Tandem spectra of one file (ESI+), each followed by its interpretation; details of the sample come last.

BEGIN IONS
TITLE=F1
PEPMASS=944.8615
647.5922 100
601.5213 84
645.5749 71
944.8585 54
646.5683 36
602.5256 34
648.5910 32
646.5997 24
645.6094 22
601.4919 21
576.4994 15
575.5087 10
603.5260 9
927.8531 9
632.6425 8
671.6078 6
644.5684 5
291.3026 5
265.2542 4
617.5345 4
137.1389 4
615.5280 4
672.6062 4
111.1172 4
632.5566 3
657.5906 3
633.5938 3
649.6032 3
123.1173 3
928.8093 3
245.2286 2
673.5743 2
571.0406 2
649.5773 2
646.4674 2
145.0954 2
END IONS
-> The ion is C60H114NO6+. This scan alone may not settle the call. It comes off at 10.1 min. CE 20.

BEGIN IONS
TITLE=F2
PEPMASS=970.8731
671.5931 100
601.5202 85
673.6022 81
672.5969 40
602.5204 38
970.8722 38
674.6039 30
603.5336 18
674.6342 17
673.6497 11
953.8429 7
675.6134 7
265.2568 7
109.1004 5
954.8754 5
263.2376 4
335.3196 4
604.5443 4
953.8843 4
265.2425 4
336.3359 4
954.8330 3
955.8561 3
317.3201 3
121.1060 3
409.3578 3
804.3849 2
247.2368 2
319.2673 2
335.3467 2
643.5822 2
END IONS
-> The ion is C62H116NO6+. This scan alone may not settle the call. It comes off at 10.1 min. CE 20.

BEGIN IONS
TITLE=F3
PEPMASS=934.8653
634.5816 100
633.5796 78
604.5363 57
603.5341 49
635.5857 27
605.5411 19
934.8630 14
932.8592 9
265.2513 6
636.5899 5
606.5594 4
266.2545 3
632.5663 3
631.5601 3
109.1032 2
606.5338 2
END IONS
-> The ion is C59H114NO6+. What was isolated is the M+2 isotope of that ion. It comes off at 10.2 min. CE 20.

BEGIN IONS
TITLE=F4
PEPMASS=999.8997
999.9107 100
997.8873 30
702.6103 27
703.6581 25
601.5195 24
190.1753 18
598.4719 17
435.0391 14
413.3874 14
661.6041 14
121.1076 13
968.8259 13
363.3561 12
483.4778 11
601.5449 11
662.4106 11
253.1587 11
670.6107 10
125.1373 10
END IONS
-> The ion is C63H119N2O6+. This ion alone may not settle the call. It comes off at 10.3 min. CE 20.

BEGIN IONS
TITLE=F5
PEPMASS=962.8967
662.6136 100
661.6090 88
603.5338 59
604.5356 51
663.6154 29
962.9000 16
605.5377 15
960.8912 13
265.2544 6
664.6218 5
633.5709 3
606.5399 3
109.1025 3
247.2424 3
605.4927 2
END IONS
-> The ion is C61H118NO6+. What was isolated is the M+2 isotope of that ion. It comes off at 10.7 min. CE 20.

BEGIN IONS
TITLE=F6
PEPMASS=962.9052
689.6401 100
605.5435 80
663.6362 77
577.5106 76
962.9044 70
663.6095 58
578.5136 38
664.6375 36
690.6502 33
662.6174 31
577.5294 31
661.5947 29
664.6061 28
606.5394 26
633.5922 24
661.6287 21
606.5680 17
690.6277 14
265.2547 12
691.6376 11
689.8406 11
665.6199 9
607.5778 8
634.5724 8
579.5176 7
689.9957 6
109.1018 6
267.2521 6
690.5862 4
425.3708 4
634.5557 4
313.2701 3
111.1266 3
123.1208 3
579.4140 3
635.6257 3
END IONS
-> The ion is C61H120NO6+. This scan alone may not settle the call. It comes off at 11.2 min. CE 20.

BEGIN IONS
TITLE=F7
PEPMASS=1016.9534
717.6723 100 C47H89O4+
718.6741 48
1016.9399 45
603.5444 44
717.6368 40 C46H85O5+
604.5409 23 C39H72O4+•
603.5131 22
719.6871 9 C47H91O4+
604.5129 6
631.5712 5
689.6421 4 C45H85O4+
722.7418 3
265.2527 3
717.4893 3
605.5032 2
END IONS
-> The ion is C65H126NO6+. Likely class: Glycerolipids. This scan alone may not settle the call. It comes off at 11.9 min. CE 20.

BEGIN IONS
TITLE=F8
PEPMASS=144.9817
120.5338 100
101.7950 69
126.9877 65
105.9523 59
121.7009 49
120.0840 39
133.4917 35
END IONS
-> Best ion formula, uncertain: C5H2N2NaS+. This scan alone may not settle the call. Some main peaks are unassigned, so the spectrum may be mixed. It comes off at 13.0 min. CE 20.

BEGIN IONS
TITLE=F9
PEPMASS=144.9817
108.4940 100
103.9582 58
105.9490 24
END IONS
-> Reads as inorganic or metal-containing ion. It comes off at 13.0 min. CE 20.

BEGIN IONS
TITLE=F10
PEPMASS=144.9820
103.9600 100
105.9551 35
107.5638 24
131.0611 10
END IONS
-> Best ion formula, uncertain: C5H2N2NaS+. This scan alone may not settle the call. Some main peaks are unassigned, so the spectrum may be mixed. It comes off at 13.0 min. CE 20.

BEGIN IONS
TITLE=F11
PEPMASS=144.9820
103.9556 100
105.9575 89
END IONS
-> Best ion formula, uncertain: C5H2N2NaS+. This scan alone may not settle the call. Some main peaks are unassigned, so the spectrum may be mixed. It comes off at 13.0 min. CE 20.

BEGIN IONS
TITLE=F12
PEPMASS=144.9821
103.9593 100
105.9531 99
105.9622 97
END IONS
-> Reads as inorganic or metal-containing ion. It comes off at 13.0 min. CE 20.

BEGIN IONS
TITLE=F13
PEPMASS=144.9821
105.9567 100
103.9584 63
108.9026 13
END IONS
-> Best ion formula, uncertain: C5H2N2NaS+. This scan alone may not settle the call. Some main peaks are unassigned, so the spectrum may be mixed. It comes off at 13.0 min. CE 20.

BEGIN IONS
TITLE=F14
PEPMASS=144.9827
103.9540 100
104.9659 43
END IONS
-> Best ion formula, uncertain: C5H2N2NaS+. This scan alone may not settle the call. Some main peaks are unassigned, so the spectrum may be mixed. It comes off at 13.1 min. CE 20.

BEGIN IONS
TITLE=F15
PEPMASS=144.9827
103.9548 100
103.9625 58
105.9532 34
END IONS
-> Best ion formula, uncertain: C5H2N2NaS+. This scan alone may not settle the call. Some main peaks are unassigned, so the spectrum may be mixed. It comes off at 13.1 min. CE 20.

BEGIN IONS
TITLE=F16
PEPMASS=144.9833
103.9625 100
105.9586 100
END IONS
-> Best ion formula, uncertain: C5H2N2NaS+. This scan alone may not settle the call. Some main peaks are unassigned, so the spectrum may be mixed. It comes off at 13.1 min. CE 20.

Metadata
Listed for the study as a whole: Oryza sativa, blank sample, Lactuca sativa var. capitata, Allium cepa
Instrument: Waters Xevo G2 Q-Tof
Sample: tissue: seed; organism: Brassica napus; cultivar: Kizakino natane
Study: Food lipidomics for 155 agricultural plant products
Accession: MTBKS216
